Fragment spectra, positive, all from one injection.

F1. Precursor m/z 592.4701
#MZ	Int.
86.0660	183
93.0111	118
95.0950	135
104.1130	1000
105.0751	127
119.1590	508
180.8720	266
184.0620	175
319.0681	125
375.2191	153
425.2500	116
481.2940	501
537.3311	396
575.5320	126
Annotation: The ion is C32H67NO6P+. This scan alone may not settle the call. Much of the strong signal is not assigned to this ion. tR 1364 s.

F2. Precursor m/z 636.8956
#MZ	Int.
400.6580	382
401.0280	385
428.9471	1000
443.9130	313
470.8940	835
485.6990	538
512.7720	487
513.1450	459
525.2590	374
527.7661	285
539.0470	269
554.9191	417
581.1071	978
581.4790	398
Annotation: Reads as inorganic or metal-containing ion. tR 1370 s.

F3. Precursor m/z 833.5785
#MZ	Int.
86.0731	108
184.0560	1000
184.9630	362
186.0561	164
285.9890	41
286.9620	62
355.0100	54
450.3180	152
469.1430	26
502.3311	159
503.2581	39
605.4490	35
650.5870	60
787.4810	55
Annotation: Tentative composition C47H82N2O8P+. This ion alone may not settle the call. tR 1368 s.

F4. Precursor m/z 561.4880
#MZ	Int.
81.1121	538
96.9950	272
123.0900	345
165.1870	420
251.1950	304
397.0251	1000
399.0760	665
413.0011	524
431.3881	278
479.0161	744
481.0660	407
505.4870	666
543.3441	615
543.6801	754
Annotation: Tentative composition C36H65O4+. Much of the strong signal is not assigned to this ion. tR 1367 s.

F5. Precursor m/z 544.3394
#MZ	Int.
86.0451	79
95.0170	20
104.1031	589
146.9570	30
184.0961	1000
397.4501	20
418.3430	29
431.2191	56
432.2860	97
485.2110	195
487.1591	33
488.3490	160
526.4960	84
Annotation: C28H51NO7P+; most likely C28H50NO7P as [M+H]+. No structure assigned. This scan alone may not settle the call. tR 1368 s.
Assigned peaks: 184.0961 C9H14NO3+ | 431.2191 C21H36O7P+ loss of C7H15N | 432.2860 C22H43NO5P+ loss of C6H8O2 | 488.3490 C26H51NO5P+ loss of C2O2

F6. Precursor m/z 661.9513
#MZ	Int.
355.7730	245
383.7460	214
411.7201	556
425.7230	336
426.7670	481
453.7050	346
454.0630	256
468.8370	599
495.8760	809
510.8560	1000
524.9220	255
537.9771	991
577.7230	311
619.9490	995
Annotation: Reads as inorganic or metal-containing ion. tR 1368 s.

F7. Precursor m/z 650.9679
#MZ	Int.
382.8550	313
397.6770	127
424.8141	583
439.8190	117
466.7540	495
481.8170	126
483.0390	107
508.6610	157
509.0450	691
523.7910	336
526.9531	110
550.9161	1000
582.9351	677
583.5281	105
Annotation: Reads as inorganic or metal-containing ion. tR 1364 s.

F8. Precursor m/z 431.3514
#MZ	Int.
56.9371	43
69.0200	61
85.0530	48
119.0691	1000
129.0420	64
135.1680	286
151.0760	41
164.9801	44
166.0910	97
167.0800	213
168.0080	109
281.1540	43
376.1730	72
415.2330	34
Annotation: Tentative composition C28H47O3+. This scan alone may not settle the call. tR 1372 s.
Assigned peaks: 119.0691 C5H11O3+

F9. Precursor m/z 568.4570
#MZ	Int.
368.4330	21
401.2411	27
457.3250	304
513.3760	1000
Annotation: Tentative composition C33H62NO6+. This scan alone may not settle the call. Much of the strong signal is not assigned to this ion. tR 1368 s.

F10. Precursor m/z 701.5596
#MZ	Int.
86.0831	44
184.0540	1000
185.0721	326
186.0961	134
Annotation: The ion is C39H78N2O6P+. This scan alone may not settle the call. Much of the strong signal is not assigned to this ion. tR 1365 s.

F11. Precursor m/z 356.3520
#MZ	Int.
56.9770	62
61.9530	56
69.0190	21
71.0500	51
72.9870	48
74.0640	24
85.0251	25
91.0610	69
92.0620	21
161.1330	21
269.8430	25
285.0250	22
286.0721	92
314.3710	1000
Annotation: Tentative composition C22H46NO2+. Much of the strong signal is not assigned to this ion. tR 1364 s.

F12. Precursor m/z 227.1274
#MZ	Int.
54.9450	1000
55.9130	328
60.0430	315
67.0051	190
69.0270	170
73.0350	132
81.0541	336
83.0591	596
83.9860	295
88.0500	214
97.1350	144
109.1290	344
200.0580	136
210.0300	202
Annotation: Tentative composition C12H19O4+. This scan alone may not settle the call. Much of the strong signal is not assigned to this ion. tR 1369 s.

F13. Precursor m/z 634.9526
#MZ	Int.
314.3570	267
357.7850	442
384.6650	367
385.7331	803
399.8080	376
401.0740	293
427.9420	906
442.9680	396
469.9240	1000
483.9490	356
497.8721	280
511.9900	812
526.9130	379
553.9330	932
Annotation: Reads as inorganic or metal-containing ion. tR 1363 s.

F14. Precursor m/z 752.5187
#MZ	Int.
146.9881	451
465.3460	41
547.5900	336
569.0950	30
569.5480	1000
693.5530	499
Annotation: The ion is C40H76NNaO8P+. This scan alone may not settle the call. tR 1367 s.

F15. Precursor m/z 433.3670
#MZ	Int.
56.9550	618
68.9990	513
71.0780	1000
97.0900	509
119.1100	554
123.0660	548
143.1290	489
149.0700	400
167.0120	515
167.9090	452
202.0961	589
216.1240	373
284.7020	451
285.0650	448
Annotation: Unassigned. tR 1366 s.

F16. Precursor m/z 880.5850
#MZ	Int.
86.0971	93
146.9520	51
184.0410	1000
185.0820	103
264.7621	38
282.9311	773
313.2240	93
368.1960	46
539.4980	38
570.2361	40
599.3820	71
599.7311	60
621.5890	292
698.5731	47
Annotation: Tentative composition C52H83NO8P+. This scan alone may not settle the call. tR 1370 s.

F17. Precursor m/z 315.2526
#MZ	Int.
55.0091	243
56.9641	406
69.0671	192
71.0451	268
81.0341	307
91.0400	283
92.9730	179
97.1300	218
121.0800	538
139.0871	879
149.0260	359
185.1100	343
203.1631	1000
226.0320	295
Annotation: The ion is C18H35O4+. This scan alone may not settle the call. Much of the strong signal is not assigned to this ion. tR 1372 s.

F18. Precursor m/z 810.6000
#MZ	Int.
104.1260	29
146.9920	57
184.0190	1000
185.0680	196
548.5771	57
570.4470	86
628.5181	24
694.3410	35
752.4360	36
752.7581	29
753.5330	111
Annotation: Tentative composition C46H85NO8P+. Much of the strong signal is not assigned to this ion. tR 1368 s.

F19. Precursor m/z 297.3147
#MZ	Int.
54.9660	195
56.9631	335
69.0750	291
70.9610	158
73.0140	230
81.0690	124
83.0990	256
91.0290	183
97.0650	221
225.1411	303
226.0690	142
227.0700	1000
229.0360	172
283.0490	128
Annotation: Unassigned. tR 1368 s.

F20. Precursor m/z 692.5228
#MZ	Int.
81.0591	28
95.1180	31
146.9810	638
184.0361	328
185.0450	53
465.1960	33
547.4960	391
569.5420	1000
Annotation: Tentative composition C37H75NO8P+. tR 1368 s.
Assigned peaks: 184.0361 C4H11NO5P+ | 547.4960 C35H65NO3+•

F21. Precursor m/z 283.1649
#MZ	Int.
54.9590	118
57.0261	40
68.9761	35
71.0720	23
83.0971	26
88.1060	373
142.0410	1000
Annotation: Tentative composition C14H23N2O4+. This scan alone may not settle the call. tR 1367 s.
Candidates for C7H11NO2 [2M+H]+, with the chance of each: 1-morpholin-4-ylprop-2-en-1-one, C=CC(=O)N1CCOCC1 0.24 | other 0.76
Assigned peaks: 142.0410 C10H6O+•

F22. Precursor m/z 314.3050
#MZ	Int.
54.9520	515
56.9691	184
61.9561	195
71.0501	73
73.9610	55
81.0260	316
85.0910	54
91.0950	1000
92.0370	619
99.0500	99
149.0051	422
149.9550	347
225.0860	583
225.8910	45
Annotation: Tentative composition C19H40NO2+. Much of the strong signal is not assigned to this ion. tR 1364 s.

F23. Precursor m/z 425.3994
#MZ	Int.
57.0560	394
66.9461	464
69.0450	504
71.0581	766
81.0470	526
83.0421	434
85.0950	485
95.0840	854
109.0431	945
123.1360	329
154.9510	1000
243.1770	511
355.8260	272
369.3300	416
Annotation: No annotation. tR 1372 s.

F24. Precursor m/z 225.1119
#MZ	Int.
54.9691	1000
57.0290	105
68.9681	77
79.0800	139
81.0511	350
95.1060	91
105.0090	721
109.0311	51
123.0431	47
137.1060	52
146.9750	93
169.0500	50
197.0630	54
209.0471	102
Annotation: The ion is C12H17O4+. This scan alone may not settle the call. tR 1369 s.

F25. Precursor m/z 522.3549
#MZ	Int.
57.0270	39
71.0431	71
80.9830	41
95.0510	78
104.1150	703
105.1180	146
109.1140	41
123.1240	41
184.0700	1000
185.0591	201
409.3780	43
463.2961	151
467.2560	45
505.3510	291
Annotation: Tentative composition C26H53NO7P+. tR 1369 s.

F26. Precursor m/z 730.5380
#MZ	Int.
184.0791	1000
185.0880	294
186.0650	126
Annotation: Tentative composition C40H77NO8P+. This scan alone may not settle the call. Much of the strong signal is not assigned to this ion. tR 1363 s.

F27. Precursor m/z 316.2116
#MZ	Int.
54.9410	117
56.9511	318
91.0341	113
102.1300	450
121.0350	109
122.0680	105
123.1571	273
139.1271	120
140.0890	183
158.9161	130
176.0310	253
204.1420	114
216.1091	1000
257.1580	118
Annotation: Tentative composition C16H30NO5+. This scan alone may not settle the call. Much of the strong signal is not assigned to this ion. tR 1368 s.

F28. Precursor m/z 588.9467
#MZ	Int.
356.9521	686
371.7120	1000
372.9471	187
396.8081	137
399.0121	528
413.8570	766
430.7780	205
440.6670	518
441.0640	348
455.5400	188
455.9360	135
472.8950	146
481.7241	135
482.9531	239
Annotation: Reads as inorganic or metal-containing ion. tR 1368 s.

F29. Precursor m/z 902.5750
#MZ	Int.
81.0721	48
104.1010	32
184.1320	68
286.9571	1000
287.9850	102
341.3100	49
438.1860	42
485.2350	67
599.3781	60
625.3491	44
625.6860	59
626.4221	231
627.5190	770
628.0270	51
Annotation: Tentative composition C47H85NO13P+. tR 1364 s.
Assigned peaks: 184.1320 C10H18NO2+ | 438.1860 C18H33NO9P+ | 485.2350 C24H37O10+ | 599.3781 C32H55O10+ | 625.3491 C33H54O9P+ | 627.5190 C37H71O7+

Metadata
Species: Homo sapiens
MS platform: Orbitrap Eclipse
Method: MS/MS in quadrupole linear ion trap
Material: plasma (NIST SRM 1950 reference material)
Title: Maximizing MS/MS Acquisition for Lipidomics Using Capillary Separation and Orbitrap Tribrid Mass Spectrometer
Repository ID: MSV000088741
